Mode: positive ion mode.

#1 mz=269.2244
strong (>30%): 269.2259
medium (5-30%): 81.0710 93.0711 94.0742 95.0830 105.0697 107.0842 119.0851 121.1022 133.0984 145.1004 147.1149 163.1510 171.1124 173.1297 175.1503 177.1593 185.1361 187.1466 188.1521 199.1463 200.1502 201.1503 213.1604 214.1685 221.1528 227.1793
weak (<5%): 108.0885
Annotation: Tentative composition C20H29+. This scan alone may not settle the call. Retention time: 5.2 min.

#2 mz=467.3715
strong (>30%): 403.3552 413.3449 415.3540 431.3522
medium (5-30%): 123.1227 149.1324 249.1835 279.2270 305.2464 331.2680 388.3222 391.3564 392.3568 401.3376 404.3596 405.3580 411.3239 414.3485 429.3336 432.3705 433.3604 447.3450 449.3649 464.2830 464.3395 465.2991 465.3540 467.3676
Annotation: Tentative composition C28H51O5+. This scan alone may not settle the call. Retention time: 5.1 min.

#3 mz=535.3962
strong (>30%): 339.2497 [C20H35O4+] 533.3798 535.3981 [C32H55O6+ precursor]
medium (5-30%): 340.2530 519.4005
weak (<5%): 159.1225 179.1419 [C12H19O+] 189.1631 261.1539 277.2104 279.1724 294.2433 337.2355 [C20H33O4+] 341.2585 345.2759 [C23H37O2+] 347.2896 387.3306 407.3236 409.2958 [C24H41O5+] 497.2903 499.3782 [C32H51O4+ (2 H2O lost)] 501.3927 502.4006 517.3955 518.3914 521.4183 532.3564 533.3298
Annotation: Tentative composition C32H55O6+. This scan alone may not settle the call. Retention time: 5.3 min.

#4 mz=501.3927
strong (>30%): 95.0866 [C7H11+] 501.3923 [C32H53O4+ precursor]
medium (5-30%): 96.0917 135.0775 192.1828 193.1980 231.2110 [C17H27+] 245.2319 261.1830 [C17H25O2+] 263.2018 [C17H27O2+] 279.1586 [C16H23O4+] 301.2112 345.2710 358.2871 361.2729 [C23H37O3+] 379.2801 [C23H39O4+] 387.2879 [C25H39O3+] 404.2980 405.2952 [C25H41O4+ (C7H12 lost)] 415.3323 [C31H43+ (CH10O4 lost)] 449.3541 463.2819 463.3579 465.3751 [C32H49O2+ (2 H2O lost)] 466.3777 483.3871 [C32H51O3+ (H2O lost)] 484.3922 499.3702
Annotation: Tentative composition C32H53O4+. This scan alone may not settle the call. Retention time: 5.1 min.

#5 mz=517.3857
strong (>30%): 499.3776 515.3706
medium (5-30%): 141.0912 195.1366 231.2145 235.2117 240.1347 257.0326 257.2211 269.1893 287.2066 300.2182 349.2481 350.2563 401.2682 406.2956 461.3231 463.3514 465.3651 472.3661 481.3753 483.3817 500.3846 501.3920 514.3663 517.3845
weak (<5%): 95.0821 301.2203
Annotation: Tentative composition C32H53O5+. This scan alone may not settle the call. Retention time: 5.2 min.

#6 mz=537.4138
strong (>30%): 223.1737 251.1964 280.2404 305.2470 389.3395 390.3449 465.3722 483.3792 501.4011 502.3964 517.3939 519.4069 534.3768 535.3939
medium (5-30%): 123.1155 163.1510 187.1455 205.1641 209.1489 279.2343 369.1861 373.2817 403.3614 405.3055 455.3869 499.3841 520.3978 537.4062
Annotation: Tentative composition C32H57O6+. This scan alone may not settle the call. Retention time: 5.1 min.

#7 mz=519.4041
strong (>30%): 372.2985 465.3688 [C32H49O2+ (3 H2O lost)] 483.3857 [C32H51O3+ (2 H2O lost)] 501.3967 [C32H53O4+ (H2O lost)] 502.3943
medium (5-30%): 123.1164 [C9H15+] 125.0961 [C8H13O+] 135.1110 147.1143 251.2057 287.2059 317.2475 [C21H33O2+] 353.2426 371.2916 [C25H39O2+] 389.2968 392.2907 405.3092 [C29H41O+] 406.3036 407.3147 [C25H43O4+] 475.4278 484.3862 485.3678 487.3587 516.3335 516.3658 517.2826 517.3600 517.3849
Annotation: Ion formula C32H55O5+; adduct and structure open. This scan alone may not settle the call. Retention time: 5.1 min.

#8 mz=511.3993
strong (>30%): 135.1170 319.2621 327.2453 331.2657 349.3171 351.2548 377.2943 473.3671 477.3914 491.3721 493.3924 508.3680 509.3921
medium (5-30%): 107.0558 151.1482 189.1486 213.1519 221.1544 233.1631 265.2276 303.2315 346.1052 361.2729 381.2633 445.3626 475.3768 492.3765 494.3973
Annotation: Neutral losses: 2 H2O to 475.3768. Low-mass fragments fit 151.1482 C11H19+, 135.1170 C10H15+. No formula scored well. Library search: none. Retention time: 5.1 min.

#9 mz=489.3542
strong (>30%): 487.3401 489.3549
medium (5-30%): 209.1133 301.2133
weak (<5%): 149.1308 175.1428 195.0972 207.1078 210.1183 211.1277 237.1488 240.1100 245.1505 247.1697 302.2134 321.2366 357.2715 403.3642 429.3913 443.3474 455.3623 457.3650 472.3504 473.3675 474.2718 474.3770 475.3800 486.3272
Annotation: Tentative composition C30H49O5+. This scan alone may not settle the call. Retention time: 5.3 min.

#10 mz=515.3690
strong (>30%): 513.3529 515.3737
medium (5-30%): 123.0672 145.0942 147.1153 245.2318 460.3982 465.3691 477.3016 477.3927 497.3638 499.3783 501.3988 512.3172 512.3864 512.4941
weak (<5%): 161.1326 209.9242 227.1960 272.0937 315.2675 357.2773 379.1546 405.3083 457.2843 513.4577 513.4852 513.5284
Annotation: Tentative composition C30H52NaO5+. This ion alone may not settle the call. Retention time: 5.2 min.

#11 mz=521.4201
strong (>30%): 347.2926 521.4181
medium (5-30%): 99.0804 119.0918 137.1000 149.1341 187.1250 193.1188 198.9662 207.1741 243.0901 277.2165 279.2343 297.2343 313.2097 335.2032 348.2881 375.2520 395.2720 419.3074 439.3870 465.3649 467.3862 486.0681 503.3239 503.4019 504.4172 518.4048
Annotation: Tentative composition C32H57O5+. This scan alone may not settle the call. Retention time: 4.9 min.

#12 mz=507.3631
strong (>30%): 339.2521 507.3672 [C28H52NaO6+ precursor]
medium (5-30%): 223.1203 280.1890 317.2405 [C19H34NaO2+] 340.2514 443.3574 473.3718 489.3520 [C28H50NaO5+ (H2O lost)] 504.3436 505.3478
weak (<5%): 83.0716 141.0964 192.9711 203.1403 209.1483 [C11H22NaO2+] 224.1378 227.1230 [C10H20NaO4+] 249.1851 [C16H25O2+] 265.1976 [C13H29O5+] 273.0681 279.1596 287.2079 296.1353 393.2868 425.3472 426.3553 504.3055
Annotation: Tentative composition C28H52NaO6+. This scan alone may not settle the call. Retention time: 5.0 min.

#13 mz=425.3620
strong (>30%): 389.3402 [C26H45O2+ (2 H2O lost)] 390.3432
medium (5-30%): 87.0424 [C4H7O2+] 97.0643 [C6H9O+] 113.0913 139.1084 177.1316 179.1396 195.0944 209.1660 263.2011 264.2354 343.3339 [C25H43+ (CH6O4 lost)] 407.3444 408.3643
weak (<5%): 111.0798 [C7H11O+] 221.1464 227.1752 263.2462 295.2627 [C19H35O2+] 311.2793 319.2547 371.3029 375.7325 377.1564 391.3381 406.0932 409.3655
Annotation: Tentative composition C26H49O4+. Retention time: 5.0 min.

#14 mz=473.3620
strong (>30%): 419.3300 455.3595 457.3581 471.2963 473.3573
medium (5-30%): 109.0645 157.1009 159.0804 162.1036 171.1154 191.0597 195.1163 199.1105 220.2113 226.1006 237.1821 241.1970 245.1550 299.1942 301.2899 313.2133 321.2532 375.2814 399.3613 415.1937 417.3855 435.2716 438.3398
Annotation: Tentative composition C30H49O4+. This scan alone may not settle the call. Retention time: 5.2 min.

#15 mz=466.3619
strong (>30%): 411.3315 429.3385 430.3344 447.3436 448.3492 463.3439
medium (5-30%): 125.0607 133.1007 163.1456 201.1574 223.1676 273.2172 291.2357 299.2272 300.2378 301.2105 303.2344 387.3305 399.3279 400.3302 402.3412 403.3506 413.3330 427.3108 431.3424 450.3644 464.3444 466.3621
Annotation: Tentative composition C28H49O5+. What was isolated is the M+1 isotope of that ion. Retention time: 5.0 min.

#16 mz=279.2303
strong (>30%): 279.2307 [C18H31O2+ precursor]
medium (5-30%): 81.0675 82.0755 95.0851 [C7H11+] 108.9504 109.0049 109.1010 [C8H13+] 121.0993 [C9H13+] 123.1155 [C9H15+] 124.1194 133.0995 [C10H13+] 135.1179 [C10H15+] 137.1331 [C10H17+] 149.1322 [C11H17+] 151.1486 [C11H19+] 161.1284 167.0910 177.1238 181.1240 183.1309 187.1447 197.1534 [C12H21O2+ (C6H10 lost)] 204.1892 209.1511 [C13H21O2+ (C5H10 lost)] 210.9202 223.1705 [C14H23O2+ (C4H8 lost)] 237.1786 261.2189 [C18H29O+ (H2O lost)]
Annotation: Tentative composition C18H31O2+. Retention time: 5.0 min.

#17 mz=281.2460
strong (>30%): 83.0860 [C6H11+] 97.1000 [C7H13+] 109.1001 [C8H13+] 111.1171 [C8H15+] 133.1009 [C10H13+] 175.1470 245.2277 [C18H29+ (2 H2O lost)] 263.2366 [C18H31O+ (H2O lost)]
medium (5-30%): 81.0701 [C6H9+] 95.0868 [C7H11+] 98.1050 112.1206 119.0845 [C9H11+] 125.1324 [C9H17+] 135.1140 137.1339 [C10H17+] 147.1140 149.1336 [C11H17+] 153.1280 [C10H17O+] 163.1460 [C12H19+] 165.1276 [C11H17O+] 179.1407 [C12H19O+] 193.1581 [C13H21O+ (C5H12O lost)] 207.1750 [C14H23O+ (C4H10O lost)] 221.1893 [C15H25O+ (C3H8O lost)] 221.2260 [C16H29+ (C2H4O2 lost)] 246.2279 264.2368
Annotation: Ion C18H33O2+, likely [M+H]+ of C18H32O2; structure open. Likely class: Fatty Acyls. Retention time: 5.3 min.

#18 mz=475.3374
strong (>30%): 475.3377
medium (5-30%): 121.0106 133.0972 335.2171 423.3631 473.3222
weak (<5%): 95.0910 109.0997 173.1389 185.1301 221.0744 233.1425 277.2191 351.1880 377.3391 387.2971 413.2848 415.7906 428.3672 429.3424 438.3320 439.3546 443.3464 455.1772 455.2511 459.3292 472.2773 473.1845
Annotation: Tentative composition C29H47O5+. This scan alone may not settle the call. Retention time: 5.1 min.

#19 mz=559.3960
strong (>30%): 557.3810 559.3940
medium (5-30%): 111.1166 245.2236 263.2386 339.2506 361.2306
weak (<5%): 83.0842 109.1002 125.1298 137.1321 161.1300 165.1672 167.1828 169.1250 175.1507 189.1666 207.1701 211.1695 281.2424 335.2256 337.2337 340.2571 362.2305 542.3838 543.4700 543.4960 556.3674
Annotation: Tentative composition C32H56NaO6+. Retention time: 5.2 min.

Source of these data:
Organism or sample type: Homo sapiens
Instrument: maXis
Study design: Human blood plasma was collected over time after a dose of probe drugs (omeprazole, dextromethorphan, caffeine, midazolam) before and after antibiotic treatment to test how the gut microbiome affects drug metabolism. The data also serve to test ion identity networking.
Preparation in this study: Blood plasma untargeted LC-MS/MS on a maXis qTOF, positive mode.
Material: blood plasma
Method: LC-MS/MS positive mode maXis
Clinical group: after antibiotics
Time: 480 min after dosing
Treatment: probe drugs (omeprazole, dextromethorphan, caffeine, midazolam)
Data set: INN - Drug Metabolism Blood
